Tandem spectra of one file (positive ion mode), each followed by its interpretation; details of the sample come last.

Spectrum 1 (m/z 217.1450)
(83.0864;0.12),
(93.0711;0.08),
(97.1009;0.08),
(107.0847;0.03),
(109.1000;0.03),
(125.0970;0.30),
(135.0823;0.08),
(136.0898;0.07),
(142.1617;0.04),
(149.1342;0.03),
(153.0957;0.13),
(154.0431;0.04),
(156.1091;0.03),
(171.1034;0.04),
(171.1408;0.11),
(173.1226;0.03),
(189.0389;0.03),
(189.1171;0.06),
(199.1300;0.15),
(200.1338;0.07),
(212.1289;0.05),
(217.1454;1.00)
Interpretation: Composition C11H21O4+; not identified further. This scan alone may not settle the call. Retention 299 s.

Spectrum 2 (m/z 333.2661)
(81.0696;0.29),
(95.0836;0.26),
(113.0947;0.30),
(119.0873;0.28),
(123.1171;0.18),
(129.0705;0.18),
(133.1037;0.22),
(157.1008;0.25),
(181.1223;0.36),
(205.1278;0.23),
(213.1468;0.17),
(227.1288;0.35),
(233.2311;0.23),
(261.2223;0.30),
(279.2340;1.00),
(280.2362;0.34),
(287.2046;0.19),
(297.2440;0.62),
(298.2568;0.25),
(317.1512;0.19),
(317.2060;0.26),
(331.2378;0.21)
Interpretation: Tentative composition C18H37O5+. This scan alone may not settle the call. Retention 299 s.

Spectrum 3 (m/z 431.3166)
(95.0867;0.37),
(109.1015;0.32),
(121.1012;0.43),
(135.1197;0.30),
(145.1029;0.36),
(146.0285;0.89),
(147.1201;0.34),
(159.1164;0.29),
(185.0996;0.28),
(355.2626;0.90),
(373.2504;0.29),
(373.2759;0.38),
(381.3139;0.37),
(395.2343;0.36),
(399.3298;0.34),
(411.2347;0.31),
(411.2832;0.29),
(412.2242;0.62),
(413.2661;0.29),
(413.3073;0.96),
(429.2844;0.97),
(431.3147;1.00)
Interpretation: Tentative composition C27H43O4+. Retention 299 s.

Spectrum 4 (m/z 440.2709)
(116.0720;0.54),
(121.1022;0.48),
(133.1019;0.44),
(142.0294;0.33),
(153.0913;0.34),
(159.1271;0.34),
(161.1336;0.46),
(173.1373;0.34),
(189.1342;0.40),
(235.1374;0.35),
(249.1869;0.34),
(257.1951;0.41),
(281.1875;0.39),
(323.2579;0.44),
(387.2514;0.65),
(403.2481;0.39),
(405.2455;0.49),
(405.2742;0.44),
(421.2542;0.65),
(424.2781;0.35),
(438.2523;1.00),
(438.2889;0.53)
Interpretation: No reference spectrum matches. Formula: undetermined. Small ions: 161.1336 C12H17+, 133.1019 C10H13+, 121.1022 C9H13+, 116.0720 C5H10NO2+. Retention 300 s.

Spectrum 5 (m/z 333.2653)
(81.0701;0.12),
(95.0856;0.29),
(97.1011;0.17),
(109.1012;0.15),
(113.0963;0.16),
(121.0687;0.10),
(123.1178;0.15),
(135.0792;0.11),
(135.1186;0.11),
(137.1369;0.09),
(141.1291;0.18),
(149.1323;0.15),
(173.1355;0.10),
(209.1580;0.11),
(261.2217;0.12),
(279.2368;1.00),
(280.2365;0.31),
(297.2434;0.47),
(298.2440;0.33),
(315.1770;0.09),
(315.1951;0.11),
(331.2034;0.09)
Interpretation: Likely formula C18H36O5 ([M+H]+, ion C18H37O5+). Retention 301 s.

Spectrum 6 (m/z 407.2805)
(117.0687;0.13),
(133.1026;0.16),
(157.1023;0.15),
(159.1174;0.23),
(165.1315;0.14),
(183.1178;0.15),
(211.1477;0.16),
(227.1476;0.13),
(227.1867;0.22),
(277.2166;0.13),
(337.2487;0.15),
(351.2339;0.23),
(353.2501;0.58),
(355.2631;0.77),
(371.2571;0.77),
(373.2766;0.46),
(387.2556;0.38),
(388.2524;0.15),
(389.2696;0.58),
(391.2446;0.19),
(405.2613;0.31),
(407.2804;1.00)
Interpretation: Composition C24H39O5+; not identified further. This scan alone may not settle the call. Retention 306 s.

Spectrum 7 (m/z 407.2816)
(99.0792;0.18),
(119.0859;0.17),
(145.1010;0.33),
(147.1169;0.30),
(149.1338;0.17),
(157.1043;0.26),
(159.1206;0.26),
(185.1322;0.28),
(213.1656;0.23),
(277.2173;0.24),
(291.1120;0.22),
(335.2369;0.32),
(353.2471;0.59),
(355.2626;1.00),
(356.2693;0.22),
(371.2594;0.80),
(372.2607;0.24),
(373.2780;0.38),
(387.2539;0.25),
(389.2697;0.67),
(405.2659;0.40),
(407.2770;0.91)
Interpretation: Composition C24H39O5+; not identified further. Retention 306 s.

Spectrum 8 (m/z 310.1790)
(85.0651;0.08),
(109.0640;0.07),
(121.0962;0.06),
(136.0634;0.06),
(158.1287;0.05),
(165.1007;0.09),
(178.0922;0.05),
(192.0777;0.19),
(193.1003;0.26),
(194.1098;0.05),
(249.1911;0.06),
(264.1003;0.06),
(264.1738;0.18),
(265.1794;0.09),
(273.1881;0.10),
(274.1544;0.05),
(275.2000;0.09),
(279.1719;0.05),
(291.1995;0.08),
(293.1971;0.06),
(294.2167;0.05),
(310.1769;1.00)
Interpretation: Tentative composition C15H24N3O4+. This scan alone may not settle the call. Retention 307 s.

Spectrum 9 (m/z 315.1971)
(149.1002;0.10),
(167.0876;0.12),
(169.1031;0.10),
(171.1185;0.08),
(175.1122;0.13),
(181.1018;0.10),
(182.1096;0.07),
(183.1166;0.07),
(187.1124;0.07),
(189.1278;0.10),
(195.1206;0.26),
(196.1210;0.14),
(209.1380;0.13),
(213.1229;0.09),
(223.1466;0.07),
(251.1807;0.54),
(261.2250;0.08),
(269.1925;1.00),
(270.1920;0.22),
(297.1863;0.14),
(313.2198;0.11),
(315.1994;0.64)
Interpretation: Likely formula C20H26O3 ([M+H]+, ion C20H27O3+). Likely class: Prenol lipids. Estimated probability 0.81. Retention 308 s.
Fragment ions: 167.0876: C13H11+; 169.1031: C13H13+; 171.1185: C13H15+; 175.1122: C12H15O+; 181.1018: C14H13+; 183.1166: C14H15+; 187.1124: C13H15O+; 189.1278: C13H17O+; 251.1807: C19H23+ (CH2O2 + H2O lost); 269.1925: C19H25O+ (CH2O2 lost); 297.1863: C20H25O2+ (H2O lost); 315.1994: C20H27O3+ (precursor)

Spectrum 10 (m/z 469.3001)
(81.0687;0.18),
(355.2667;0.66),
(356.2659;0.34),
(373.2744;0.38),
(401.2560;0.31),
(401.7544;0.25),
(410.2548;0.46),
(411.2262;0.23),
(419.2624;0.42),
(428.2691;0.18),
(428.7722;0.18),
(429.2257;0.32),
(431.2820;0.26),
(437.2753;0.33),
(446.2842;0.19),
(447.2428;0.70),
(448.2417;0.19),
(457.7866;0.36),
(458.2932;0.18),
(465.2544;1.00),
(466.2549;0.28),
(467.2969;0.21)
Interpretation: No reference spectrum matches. Formula: undetermined. Neutral losses: CH4O to 437.2753. Retention 308 s.

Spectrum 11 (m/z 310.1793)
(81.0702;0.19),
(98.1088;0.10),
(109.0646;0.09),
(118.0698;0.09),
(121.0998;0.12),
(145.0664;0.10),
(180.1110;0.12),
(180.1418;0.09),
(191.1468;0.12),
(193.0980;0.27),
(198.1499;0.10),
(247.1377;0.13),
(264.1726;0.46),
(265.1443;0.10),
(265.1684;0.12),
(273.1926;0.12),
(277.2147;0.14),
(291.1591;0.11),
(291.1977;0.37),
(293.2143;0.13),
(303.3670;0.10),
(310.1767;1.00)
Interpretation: Tentative composition C15H24N3O4+. This scan alone may not settle the call. Retention 309 s.

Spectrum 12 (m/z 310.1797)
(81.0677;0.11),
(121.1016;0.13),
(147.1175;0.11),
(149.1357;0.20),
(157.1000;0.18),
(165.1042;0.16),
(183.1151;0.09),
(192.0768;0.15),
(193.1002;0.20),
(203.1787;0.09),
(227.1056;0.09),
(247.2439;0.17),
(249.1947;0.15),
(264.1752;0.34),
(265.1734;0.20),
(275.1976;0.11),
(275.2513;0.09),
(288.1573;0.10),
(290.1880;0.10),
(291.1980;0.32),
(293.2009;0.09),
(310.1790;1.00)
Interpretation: Tentative composition C15H24N3O4+. This scan alone may not settle the call. Retention 310 s.

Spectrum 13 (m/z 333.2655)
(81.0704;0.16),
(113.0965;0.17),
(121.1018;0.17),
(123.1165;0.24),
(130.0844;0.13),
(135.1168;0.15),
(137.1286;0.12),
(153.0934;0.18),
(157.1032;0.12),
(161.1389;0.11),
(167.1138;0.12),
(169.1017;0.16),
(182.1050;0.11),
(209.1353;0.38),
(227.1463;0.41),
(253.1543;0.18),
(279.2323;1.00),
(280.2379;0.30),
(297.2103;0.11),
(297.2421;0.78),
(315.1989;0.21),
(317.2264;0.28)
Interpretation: Tentative composition C18H37O5+. Estimated probability 0.58. Retention 311 s.
Candidates for C18H36O5 [M+H]+, with the chance of each: 9,10,13-trihydroxystearic acid, CCCCCC(O)CCC(O)C(O)CCCCCCCC(=O)O, p=6%; Isophloionolic acid, O=C(O)CCCCCCCC(O)C(O)CCCCCCCCO, p=6%; 9,10,12-trihydroxyoctadecanoic acid, CCCCCCC(O)CC(O)C(O)CCCCCCCC(=O)O, p=4%; something else, p=84%
Fragment ions: 81.0704: C6H9+; 113.0965: C7H13O+; 121.1018: C9H13+; 123.1165: C9H15+; 135.1168: C10H15+; 153.0934: C9H13O2+; 157.1032: C12H13+; 279.2323: C18H31O2+ (3 H2O lost); 297.2421: C18H33O3+ (2 H2O lost)

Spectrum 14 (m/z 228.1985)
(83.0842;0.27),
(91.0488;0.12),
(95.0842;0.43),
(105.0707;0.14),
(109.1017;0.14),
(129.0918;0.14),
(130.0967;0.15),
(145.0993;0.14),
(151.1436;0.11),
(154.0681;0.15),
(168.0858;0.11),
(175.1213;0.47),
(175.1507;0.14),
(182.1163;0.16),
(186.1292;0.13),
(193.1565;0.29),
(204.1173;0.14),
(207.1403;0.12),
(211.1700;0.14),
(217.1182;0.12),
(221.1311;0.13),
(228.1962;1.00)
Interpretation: Composition C13H26NO2+; not identified further. This scan alone may not settle the call. Retention 312 s.

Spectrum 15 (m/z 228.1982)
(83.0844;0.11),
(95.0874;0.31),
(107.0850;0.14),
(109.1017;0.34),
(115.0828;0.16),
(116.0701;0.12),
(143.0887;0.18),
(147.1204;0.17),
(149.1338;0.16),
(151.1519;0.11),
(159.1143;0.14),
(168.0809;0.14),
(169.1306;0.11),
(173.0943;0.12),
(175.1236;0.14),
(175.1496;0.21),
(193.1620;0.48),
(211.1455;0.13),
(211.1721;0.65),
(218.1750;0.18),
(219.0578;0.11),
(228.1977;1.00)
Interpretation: Tentative composition C13H26NO2+. Retention 313 s.

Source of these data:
Source: Mus musculus
Mass spectrometer: maXis
Health: obese, CD8KO
Time: 6 months
Method: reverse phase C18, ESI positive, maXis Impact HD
Genotype: Cd8a knockout
Antibiotics: none
Extract: ethanol-water (9:1)
Strain: C57Bl/6
Treatment: high-fat diet
Material: feces
Data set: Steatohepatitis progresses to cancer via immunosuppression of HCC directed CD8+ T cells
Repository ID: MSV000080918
